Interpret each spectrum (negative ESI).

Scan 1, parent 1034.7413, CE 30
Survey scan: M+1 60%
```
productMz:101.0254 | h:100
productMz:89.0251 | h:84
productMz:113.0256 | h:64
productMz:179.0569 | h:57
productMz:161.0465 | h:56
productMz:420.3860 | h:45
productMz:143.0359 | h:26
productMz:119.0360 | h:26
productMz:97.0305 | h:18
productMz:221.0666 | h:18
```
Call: Low-mass fragments fit 89.0251 C3H5O3-. Possible markers: 89.0251 (lactate). Observed at 22.5 min.

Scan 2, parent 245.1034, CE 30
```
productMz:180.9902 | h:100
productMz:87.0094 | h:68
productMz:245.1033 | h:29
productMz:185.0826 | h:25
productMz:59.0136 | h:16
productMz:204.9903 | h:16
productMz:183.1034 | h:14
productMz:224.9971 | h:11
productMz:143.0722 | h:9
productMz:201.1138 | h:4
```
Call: Composition C11H17O6-; not identified further. The spectrum may be mixed. Observed at 22.8 min.

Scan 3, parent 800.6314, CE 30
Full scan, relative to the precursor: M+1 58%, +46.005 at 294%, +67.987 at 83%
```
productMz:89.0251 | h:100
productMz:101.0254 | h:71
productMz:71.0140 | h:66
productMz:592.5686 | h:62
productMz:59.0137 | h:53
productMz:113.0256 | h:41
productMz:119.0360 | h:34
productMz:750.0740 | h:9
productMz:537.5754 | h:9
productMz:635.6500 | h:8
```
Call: Low-mass fragments fit 89.0251 C3H5O3-, 71.0140 C3H3O2-, 59.0137 C2H3O2-. Possible markers: 89.0251 (lactate). Observed at 22.5 min.

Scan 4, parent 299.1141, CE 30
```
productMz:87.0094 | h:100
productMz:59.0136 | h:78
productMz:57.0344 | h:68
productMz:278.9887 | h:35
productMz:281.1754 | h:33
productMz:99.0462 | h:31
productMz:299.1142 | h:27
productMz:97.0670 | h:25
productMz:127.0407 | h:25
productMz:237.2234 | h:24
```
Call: Best ion formula, uncertain: C14H19O7-. Confidence 0.74. The spectrum may be mixed. Observed at 22.8 min.
Peak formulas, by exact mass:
  m/z 57.0344 C3H5O-
  m/z 59.0136 C2H3O2-
  m/z 87.0094 C3H3O3-
  m/z 97.0670 C6H9O-
  m/z 99.0462 C5H7O2-
  m/z 127.0407 C6H7O3-
  m/z 299.1142 C14H19O7- (precursor)

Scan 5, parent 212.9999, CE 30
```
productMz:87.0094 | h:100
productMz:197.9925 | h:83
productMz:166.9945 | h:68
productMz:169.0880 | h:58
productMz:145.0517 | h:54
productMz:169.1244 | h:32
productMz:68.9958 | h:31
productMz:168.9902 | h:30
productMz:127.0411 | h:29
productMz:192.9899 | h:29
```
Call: Best ion formula, uncertain: C4H3F6O3-. The spectrum may be mixed. Observed at 22.6 min.

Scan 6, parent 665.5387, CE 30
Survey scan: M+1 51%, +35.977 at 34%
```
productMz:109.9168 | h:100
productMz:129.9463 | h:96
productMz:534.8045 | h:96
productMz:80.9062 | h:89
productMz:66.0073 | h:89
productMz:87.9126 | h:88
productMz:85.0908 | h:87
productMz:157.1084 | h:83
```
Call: Reads as inorganic or metal-containing ion. Confidence 0.65. Observed at 22.5 min.

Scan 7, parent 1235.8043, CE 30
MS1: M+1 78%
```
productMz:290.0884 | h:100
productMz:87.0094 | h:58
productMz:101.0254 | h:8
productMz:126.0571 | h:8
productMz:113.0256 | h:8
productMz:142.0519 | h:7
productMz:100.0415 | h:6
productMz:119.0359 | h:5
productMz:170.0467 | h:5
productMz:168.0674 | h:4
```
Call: Likely formula C63H116N2O21 ([M-H]-, ion C63H115N2O21-). Confidence 0.95. Observed at 22.5 min.
Possible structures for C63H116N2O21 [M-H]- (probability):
  GM3 d18:1/22:0, CCCCCCCCCCCCCC=CC(O)C(COC1OC(CO)C(OC2OC(CO)C(O)C(OC3(C(=O)O)CC(O)C(NC(C)=O)C(C(O)C(O)CO)O3)C2O)C(O)C1O)NC(=O)CCCCCCCCCCCCCCCCCCCCC (0.20)
  GM3 d20:0/20:1, CCCCCCCCC=CCCCCCCCCCC(=O)NC(COC1OC(CO)C(OC2OC(CO)C(O)C(OC3(C(=O)O)CC(O)C(NC(C)=O)C(C(O)C(O)CO)O3)C2O)C(O)C1O)C(O)CCCCCCCCCCCCCCCCC (0.15)
  CCCCCCCCCCCCCCCCCC=CC(O)C(COC1OC(CO)C(OC2OC(CO)C(O)C(OC3(C(=O)O)CC(O)C(NC(C)=O)C(C(O)C(O)CO)O3)C2O)C(O)C1O)NC(=O)CCCCCCCCCCCCCCCCC (0.04)
  CCCCCCCCCCCCCCCCCCCC=CC(O)C(COC1OC(CO)C(OC2OC(CO)C(O)C(OC3(C(=O)O)CC(O)C(NC(C)=O)C(C(O)C(O)CO)O3)C2O)C(O)C1O)NC(=O)CCCCCCCCCCCCCCC (0.04)
  CCCCCCCCCCCC=CC(O)C(COC1OC(CO)C(OC2OC(CO)C(O)C(OC3(C(=O)O)CC(O)C(NC(C)=O)C(C(O)C(O)CO)O3)C2O)C(O)C1O)NC(=O)CCCCCCCCCCCCCCCCCCCCCCC (0.03)
  something else (0.54)
Peak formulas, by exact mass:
  m/z 87.0094 C3H3O3-
  m/z 101.0254 C4H5O3-
  m/z 119.0359 C4H7O4-
  m/z 126.0571 C6H8NO2-
  m/z 142.0519 C6H8NO3-
  m/z 168.0674 C8H10NO3-
  m/z 170.0467 C7H8NO4-
  m/z 290.0884 C11H16NO8-

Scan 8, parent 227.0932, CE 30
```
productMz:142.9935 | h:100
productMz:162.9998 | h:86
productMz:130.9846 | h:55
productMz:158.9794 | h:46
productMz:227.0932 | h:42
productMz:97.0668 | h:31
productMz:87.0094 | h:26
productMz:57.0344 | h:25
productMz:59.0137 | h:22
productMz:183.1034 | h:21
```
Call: Best ion formula, uncertain: C11H15O5-. Another ion of the same compound would help confirm this. The spectrum may be mixed. Observed at 22.9 min.

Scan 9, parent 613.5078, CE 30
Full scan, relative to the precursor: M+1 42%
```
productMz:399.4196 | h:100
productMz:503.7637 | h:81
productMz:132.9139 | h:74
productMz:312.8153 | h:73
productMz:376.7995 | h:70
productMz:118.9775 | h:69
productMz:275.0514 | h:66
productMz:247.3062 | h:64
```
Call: Reads as inorganic or metal-containing ion. Confidence 0.65. Observed at 22.5 min.

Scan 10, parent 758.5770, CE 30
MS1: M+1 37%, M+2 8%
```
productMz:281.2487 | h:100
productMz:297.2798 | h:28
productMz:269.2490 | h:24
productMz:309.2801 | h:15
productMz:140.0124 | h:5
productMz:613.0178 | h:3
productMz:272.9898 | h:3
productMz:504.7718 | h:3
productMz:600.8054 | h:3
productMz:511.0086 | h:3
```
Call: Formula candidates: C42H80NO10- (64% of fragment height). Under C42H80NO10-: fragments: 309.2801 C20H37O2-, 297.2798 C19H37O2-, 281.2487 C18H33O2-, 269.2490 C17H33O2-. Observed at 22.5 min.

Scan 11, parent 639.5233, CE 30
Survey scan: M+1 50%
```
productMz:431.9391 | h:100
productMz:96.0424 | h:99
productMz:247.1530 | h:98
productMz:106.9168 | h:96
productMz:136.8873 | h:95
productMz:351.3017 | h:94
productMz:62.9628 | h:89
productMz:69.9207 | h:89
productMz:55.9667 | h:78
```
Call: Reads as inorganic or metal-containing ion. Confidence 0.65. Observed at 22.5 min.

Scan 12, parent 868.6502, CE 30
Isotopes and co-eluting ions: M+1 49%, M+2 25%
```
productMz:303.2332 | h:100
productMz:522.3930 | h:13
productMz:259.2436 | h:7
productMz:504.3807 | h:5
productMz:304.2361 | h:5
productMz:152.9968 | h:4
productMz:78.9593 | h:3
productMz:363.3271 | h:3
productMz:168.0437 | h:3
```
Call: A weak lead: PC O-40:4, C48H90NO7P, [M+HCOO]-. Confidence 0.69. Observed at 22.8 min.
Peak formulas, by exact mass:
  m/z 152.9968 C3H6O5P-
  m/z 259.2436 C19H31-
  m/z 303.2332 C20H31O2-
  m/z 504.3807 C27H55NO5P-
  m/z 522.3930 C27H57NO6P-

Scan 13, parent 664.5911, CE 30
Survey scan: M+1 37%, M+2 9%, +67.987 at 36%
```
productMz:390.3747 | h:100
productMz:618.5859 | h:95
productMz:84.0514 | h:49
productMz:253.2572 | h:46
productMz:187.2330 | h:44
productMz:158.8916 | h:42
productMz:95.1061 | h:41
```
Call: Best ion formula, uncertain: C41H78NO5-. Much of the strong signal is not assigned to this ion. Observed at 23.1 min.

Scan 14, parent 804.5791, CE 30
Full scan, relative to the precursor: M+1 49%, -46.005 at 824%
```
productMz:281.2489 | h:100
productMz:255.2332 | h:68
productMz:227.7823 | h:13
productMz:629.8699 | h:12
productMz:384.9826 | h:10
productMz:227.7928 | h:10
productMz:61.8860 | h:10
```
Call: Best ion formula, uncertain: C43H83NO10P-. Class: Glycerophospholipids. Confidence 0.90. Observed at 23.1 min.
Peak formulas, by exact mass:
  m/z 255.2332 C16H31O2-
  m/z 281.2489 C18H33O2-

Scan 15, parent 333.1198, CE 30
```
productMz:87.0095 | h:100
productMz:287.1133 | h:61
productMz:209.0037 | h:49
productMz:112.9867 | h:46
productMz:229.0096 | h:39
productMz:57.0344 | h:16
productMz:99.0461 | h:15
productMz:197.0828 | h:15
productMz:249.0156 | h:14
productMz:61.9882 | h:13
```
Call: Best ion formula, uncertain: C14H21O9-. Another ion of the same compound would help confirm this. Confidence 0.61. The spectrum may be mixed. Observed at 22.9 min.
Peak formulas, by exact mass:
  m/z 57.0344 C3H5O-
  m/z 87.0095 C3H3O3-
  m/z 99.0461 C5H7O2-
  m/z 197.0828 C10H13O4-
  m/z 287.1133 C13H19O7- (CH2O2 lost)

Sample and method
Source: Homo sapiens
Mass spectrometer: Thermo Q Exactive Orbitrap
Sample: extract: methanol/MTBE/water lipid extraction (upper MTBE phase); material: pancreatic cancer cells; strain: MiaPaCa-2; chromatography: Reversed phase; Cadenza CD-C18 HPLC column (3.0 μm) 2.0 mm i.d. x 150 mm length (Imtakt, CD025)
Data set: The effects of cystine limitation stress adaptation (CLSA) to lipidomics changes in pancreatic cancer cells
